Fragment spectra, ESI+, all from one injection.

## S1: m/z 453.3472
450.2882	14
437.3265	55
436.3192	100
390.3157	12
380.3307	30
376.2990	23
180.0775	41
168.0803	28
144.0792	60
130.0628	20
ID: Candidate ion formulas, none certain: C29H45N2O2+ (score 0.79, explains 92%). Assuming C29H45N2O2+: main product ions: 436.3192 C29H42NO2+, 390.3157 C28H40N+, 380.3307 C27H42N+, 376.2990 C27H38N+, 180.0775 C13H10N+, 168.0803 C12H10N+, 144.0792 C10H10N+, 130.0628 C9H8N+. Neutral losses: NH3 to 436.3192. Elutes at 430 s.

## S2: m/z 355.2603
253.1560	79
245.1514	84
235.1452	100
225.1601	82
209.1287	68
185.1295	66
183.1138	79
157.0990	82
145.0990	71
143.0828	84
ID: The ion is C24H35O2+. Possibly formed in the source. Elutes at 290 s.
Peak formulas, by exact mass: 253.1560 = C18H21O+; 245.1514 = C16H21O2+; 225.1601 = C17H21+; 209.1287 = C16H17+; 185.1295 = C14H17+; 183.1138 = C14H15+; 157.0990 = C12H13+; 145.0990 = C11H13+; 143.0828 = C11H11+

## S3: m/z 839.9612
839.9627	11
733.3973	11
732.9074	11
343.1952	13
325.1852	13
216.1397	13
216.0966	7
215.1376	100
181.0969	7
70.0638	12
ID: By mass alone: 70.0638 C4H8N+. Elutes at 206 s.

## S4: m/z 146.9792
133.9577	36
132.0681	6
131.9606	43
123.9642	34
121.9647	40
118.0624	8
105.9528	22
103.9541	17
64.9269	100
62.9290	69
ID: Likely inorganic or metal-containing ion. Elutes at 726 s.

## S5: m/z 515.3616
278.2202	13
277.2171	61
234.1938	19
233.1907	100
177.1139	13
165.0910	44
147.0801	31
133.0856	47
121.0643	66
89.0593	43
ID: Tentative composition C28H51O8+. This scan alone may not settle the call. Elutes at 397 s.
Peak formulas, by exact mass: 165.0910 = C10H13O2+; 147.0801 = C10H11O+; 121.0643 = C8H9O+

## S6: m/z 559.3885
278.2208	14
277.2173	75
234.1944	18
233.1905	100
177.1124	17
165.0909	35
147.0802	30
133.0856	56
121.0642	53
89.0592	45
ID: Tentative composition C30H55O9+. Another ion of the same compound would help confirm this. Elutes at 398 s.
Peak formulas, by exact mass: 165.0909 = C10H13O2+; 147.0802 = C10H11O+; 133.0856 = C6H13O3+; 121.0642 = C8H9O+; 89.0592 = C4H9O2+

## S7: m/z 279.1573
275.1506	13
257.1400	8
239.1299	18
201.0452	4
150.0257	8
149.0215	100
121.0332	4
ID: Ion C16H23O4+, likely [M+H]+ of C16H22O4; structure open. This scan alone may not settle the call. Elutes at 408 s.
Candidates for C16H22O4 [M+H]+, with the chance of each: Dibutyl phthalate, CCCCOC(=O)c1ccccc1C(=O)OCCCC: 0.37; Diisobutyl phthalate, CC(C)COC(=O)c1ccccc1C(=O)OCC(C)C: 0.09; Octyl hydrogen phthalate, CCCCCCCCOC(=O)c1ccccc1C(=O)O: 0.03; none of these: 0.51
Peak formulas, by exact mass: 149.0215 = C8H5O3+

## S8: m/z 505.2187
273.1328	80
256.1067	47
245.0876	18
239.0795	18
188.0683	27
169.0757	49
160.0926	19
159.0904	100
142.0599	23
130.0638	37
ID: [M+H]+ of C26H28N6O5; a weak lead is NC(=O)CC(N)C(=O)NC(Cc1c[nH]c2ccccc12)C(=O)NC(Cc1c[nH]c2ccccc12)C(=O)O or something close to it. Elutes at 217 s.
Candidates for C26H28N6O5 [M+H]+, with the chance of each: NC(=O)CC(N)C(=O)NC(Cc1c[nH]c2ccccc12)C(=O)NC(Cc1c[nH]c2ccccc12)C(=O)O: 0.54; NC(=O)CC(NC(=O)C(N)Cc1c[nH]c2ccccc12)C(=O)NC(Cc1c[nH]c2ccccc12)C(=O)O: 0.06; none of these: 0.40
Peak formulas, by exact mass: 273.1328 = C14H17N4O2+; 256.1067 = C14H14N3O2+; 239.0795 = C14H11N2O2+; 188.0683 = C11H10NO2+; 169.0757 = C11H9N2+; 159.0904 = C10H11N2+; 142.0599 = C5H8N3O2+; 130.0638 = C9H8N+

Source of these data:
Source: Homo sapiens
Acquired on: maXis
Preparation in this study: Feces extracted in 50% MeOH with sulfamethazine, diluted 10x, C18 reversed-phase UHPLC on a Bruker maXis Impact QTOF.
Sample metadata: clinical group: HIV infection with opioid and methamphetamine addiction; method: C18 RP-UHPLC, Bruker maXis Impact; material: feces; extract: 50% methanol; treatment: no buffer
Study: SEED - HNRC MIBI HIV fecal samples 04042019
